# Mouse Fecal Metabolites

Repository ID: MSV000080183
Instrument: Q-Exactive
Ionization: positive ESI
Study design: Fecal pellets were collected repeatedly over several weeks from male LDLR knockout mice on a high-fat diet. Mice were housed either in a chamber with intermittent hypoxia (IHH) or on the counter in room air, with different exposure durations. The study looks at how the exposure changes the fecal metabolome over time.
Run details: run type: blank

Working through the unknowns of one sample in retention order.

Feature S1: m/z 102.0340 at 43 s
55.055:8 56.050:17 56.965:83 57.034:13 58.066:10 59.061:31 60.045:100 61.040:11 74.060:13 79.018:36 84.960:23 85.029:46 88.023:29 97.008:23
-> No annotation.

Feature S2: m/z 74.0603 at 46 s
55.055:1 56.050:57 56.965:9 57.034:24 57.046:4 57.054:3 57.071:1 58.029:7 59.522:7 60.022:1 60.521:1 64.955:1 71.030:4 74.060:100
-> Ion C3H8NO+, likely [M+H]+ of C3H7NO; structure open.
Possible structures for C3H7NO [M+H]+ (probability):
  Aminoacetone, CC(=O)CN (0.27)
  Propanamide, CCC(N)=O (0.04)
  3-Aminopropanal, NCCC=O (0.03)
  something else (0.66)
Annotated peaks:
  56.050: C3H6N+
  57.034: C3H5O+
  58.029: C2H4NO+
  74.060: C3H8NO+ precursor

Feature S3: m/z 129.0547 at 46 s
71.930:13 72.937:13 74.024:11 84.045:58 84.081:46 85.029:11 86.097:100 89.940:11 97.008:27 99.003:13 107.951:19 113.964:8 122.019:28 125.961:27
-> Fragments with one fitting formula: 74.024 C2H4NO2+.

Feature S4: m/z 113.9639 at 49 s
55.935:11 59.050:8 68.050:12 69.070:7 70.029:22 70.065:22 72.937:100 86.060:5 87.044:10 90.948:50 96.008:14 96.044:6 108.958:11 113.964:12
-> Probably not a sample metabolite as such: iron adduct ion, FeC2H4NO+.

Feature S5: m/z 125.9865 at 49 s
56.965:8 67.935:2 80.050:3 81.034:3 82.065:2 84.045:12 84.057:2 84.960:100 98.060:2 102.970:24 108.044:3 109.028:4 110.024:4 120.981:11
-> Probably not a sample metabolite as such: calcium adduct ion, CaC3H4NO2+.

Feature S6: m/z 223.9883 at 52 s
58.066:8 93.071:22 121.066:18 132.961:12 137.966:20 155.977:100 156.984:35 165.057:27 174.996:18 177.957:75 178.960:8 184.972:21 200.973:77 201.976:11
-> Reads as inorganic or metal-containing ion.

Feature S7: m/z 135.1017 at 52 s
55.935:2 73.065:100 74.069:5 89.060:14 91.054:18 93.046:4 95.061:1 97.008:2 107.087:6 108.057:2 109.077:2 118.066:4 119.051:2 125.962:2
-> Likely 2-(2-Ethoxyethoxy)ethanol, CCOCCOCCO (C6H14O3, [M+H]+). Likely class: Organooxygen compounds. This scan alone may not settle the call.
Possible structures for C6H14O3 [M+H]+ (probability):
  2-(2-Ethoxyethoxy)ethanol, CCOCCOCCO (0.78)
  something else (0.22)
Annotated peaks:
  73.065: C4H9O+
  89.060: C4H9O2+

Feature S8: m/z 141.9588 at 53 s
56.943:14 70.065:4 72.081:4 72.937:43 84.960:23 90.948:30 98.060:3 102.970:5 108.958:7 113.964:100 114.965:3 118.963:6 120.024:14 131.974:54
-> Reads as inorganic or metal-containing ion.

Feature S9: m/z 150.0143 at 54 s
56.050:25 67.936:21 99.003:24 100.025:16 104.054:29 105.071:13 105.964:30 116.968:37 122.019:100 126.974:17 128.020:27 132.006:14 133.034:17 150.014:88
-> Neutral losses: CO to 122.019.

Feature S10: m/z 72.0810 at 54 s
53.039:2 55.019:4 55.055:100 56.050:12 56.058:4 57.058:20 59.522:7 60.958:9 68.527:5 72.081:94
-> Ion C4H10N+, likely [M+H]+ of C4H9N; structure open.
Possible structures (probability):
  Pyrrolidine, C1CCNC1 as [M+H]+ (0.42)
  1-amino-2-methylpropan-2-ol, CC(C)(O)CN as [M+H-H2O]+ (0.05)
  something else (0.53)
Annotated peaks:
  55.055: C4H7+
  56.050: C3H6N+
  72.081: C4H10N+ precursor

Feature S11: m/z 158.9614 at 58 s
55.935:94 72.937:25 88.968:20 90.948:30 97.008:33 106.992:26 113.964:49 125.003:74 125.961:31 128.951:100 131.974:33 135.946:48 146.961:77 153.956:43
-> Reads as inorganic or metal-containing ion.

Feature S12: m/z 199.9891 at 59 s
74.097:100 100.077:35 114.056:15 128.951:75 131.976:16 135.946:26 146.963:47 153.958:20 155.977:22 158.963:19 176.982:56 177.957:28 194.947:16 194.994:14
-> Reads as inorganic or metal-containing ion.

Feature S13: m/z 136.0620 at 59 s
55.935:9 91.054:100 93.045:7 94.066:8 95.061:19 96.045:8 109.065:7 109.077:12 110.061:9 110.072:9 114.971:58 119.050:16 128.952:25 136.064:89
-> Ion formula probably C5H6N5+. This scan alone may not settle the call. Much of the strong signal is not assigned to this ion.

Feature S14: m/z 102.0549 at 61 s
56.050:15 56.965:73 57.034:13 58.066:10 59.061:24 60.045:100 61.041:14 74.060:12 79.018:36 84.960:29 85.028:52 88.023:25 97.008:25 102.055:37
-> Ion formula C4H8NO2+; adduct and structure open.

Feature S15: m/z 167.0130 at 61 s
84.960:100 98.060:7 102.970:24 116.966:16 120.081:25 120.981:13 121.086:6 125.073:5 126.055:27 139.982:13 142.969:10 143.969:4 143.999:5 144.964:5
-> Reads as inorganic or metal-containing ion. This scan alone may not settle the call.
